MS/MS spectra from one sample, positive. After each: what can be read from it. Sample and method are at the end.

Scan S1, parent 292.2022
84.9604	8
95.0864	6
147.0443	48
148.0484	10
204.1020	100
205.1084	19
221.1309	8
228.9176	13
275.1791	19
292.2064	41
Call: Ion C16H26N3O2+, likely [M+H]+ of C16H25N3O2; structure open. This scan alone may not settle the call. Retention 152 s.
Possible structures for C16H25N3O2 [M+H]+ (probability): NCCCCNCCCNC(=O)C=Cc1ccc(O)cc1 (in silico) (0.17); p-Coumaroyl spermidine, NCCCNCCCCNC(=O)C=Cc1ccc(O)cc1 (0.12); not listed (0.71)
Fragment ions: 204.1020 = C12H14NO2+ (C4H12N2 lost); 147.0443 = C9H7O2+ (C7H19N3 lost); 95.0864 = C7H11+ (C9H15N3O2 lost)

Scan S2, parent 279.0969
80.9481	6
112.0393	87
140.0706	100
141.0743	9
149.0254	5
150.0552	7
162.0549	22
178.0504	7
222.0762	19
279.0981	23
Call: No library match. Tentative formulas, best first: C13H15N2O5+ (score 0.25, explains 61%). Low-mass fragments fit 112.0393 C5H6NO2+. Retention 153 s.

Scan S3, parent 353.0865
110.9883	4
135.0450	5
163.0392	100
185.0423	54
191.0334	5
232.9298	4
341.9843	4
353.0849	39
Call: Likely Vanillic acid 4-beta-d-glucoside, COc1cc(C(=O)O)ccc1OC1OC(CO)C(O)C(O)C1O or a close isomer (C14H18O9, [M+Na]+). Retention 64 s.
Possible structures for C14H18O9 [M+Na]+ (probability): Vanillic acid 4-beta-d-glucoside, COc1cc(C(=O)O)ccc1OC1OC(CO)C(O)C(O)C1O (0.10); not listed (0.90)
Fragment ions: 353.0849 = C14H18NaO9+ (precursor); 191.0334 = C10H7O4+ (C4H11NaO5 lost); 185.0423 = C6H10NaO5+ (C8H8O4 lost); 163.0392 = C9H7O3+ (C5H11NaO6 lost); 135.0450 = C8H7O2+

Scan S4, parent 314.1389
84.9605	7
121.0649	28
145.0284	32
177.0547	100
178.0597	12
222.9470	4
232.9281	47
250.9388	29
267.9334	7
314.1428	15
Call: Composition C18H20NO4+; not identified further. This scan alone may not settle the call. Retention 188 s.
Fragment ions: 177.0547 = C10H9O3+ (C8H11NO lost); 145.0284 = C9H5O2+ (C9H15NO2 lost); 121.0649 = C8H9O+ (C10H11NO3 lost)

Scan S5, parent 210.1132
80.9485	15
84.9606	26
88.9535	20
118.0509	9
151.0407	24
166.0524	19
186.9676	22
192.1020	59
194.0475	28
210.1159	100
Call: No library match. No confident formula. Mass differences fit H2O to 192.1020, C3H9N to 151.0407. Retention 67 s.

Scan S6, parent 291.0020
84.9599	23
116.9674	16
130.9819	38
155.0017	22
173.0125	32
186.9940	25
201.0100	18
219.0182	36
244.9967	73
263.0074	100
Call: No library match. No confident formula. Mass differences fit CO to 263.0074, CH2O2 to 244.9967. Retention 40 s.

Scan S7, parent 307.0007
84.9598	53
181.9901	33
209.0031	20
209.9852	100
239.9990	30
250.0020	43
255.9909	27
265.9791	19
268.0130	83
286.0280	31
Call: Reads as iron adduct ion (FeC11H11N2O5+). This scan alone may not settle the call. Retention 129 s.

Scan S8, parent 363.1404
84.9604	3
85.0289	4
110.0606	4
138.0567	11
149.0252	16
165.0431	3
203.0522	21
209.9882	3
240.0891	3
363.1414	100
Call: Tentative composition C17H24NaO7+. Retention 141 s.

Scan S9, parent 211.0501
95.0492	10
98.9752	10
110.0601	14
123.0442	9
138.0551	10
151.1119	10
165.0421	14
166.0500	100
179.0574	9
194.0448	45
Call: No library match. No confident formula. Retention 141 s.

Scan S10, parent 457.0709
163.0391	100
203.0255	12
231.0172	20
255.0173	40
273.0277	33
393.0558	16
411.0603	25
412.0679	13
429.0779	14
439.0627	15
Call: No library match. Tentative formulas, best first: C18H18FN2O9S+ (score 0.16, explains 89%); C18H15F2N2O10+ (score 0.15, explains 87%). Mass differences fit CH2O2 + H2O to 393.0558. Retention 105 s.

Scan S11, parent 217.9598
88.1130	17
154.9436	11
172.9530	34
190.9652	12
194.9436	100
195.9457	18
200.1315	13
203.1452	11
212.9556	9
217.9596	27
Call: Likely inorganic or metal-containing ion. Retention 91 s.

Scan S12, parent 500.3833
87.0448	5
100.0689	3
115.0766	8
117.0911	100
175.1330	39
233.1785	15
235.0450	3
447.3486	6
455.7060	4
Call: [M+NH4]+ of C24H50O9, probably PPG (8), CC(O)COC(C)COC(C)COC(C)COC(C)COC(C)COC(C)COC(C)CO. Likely class: Organooxygen compounds. Retention 229 s.
Possible structures for C24H50O9 [M+NH4]+ (probability): PPG (8), CC(O)COC(C)COC(C)COC(C)COC(C)COC(C)COC(C)COC(C)CO (0.75); OCCCOCCCOCCCOCCCOCCCOCCCOCCCOCCCO (0.05); CC(O)COC(C)COC(C)COC(C)COCC(C)OCC(C)OCC(C)OCC(C)O (0.04); not listed (0.16)
Fragment ions: 233.1785 = C15H23NO+•; 175.1330 = C9H19O3+; 117.0911 = C6H13O2+; 87.0448 = C4H7O2+

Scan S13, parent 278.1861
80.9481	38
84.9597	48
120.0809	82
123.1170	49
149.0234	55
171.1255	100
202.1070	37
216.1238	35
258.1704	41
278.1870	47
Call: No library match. No confident formula. Low-mass fragments fit 123.1170 C9H15+, 120.0809 C8H10N+. Often a marker: 120.0809 (phenylalanine immonium); isomers are possible. Retention 135 s.

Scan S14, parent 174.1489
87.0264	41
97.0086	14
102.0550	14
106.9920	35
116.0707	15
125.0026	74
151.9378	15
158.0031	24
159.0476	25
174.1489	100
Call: Ion C9H20NO2+, likely [M+H]+ of C9H19NO2; structure open. Much of the strong signal is not assigned to this ion. Retention 37 s.

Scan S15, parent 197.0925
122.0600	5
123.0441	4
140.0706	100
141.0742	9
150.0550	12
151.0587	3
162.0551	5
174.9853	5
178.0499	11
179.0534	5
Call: Composition C9H13N2O3+; not identified further. This scan alone may not settle the call. Retention 31 s.
Fragment ions: 162.0551 = C9H8NO2+ (H2O + NH3 lost); 150.0550 = C8H8NO2+ (CH5NO lost); 140.0706 = C7H10NO2+ (C2H3NO lost); 123.0441 = C7H7O2+ (C2H6N2O lost); 122.0600 = C7H8NO+ (C2H5NO2 lost)

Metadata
Source: Zea mays
Instrument: Q-Exactive
Preparation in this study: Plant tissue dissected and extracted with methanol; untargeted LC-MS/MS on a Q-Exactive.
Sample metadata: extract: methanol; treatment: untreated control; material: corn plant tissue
Dataset: Corn-Bacillus Interaction V
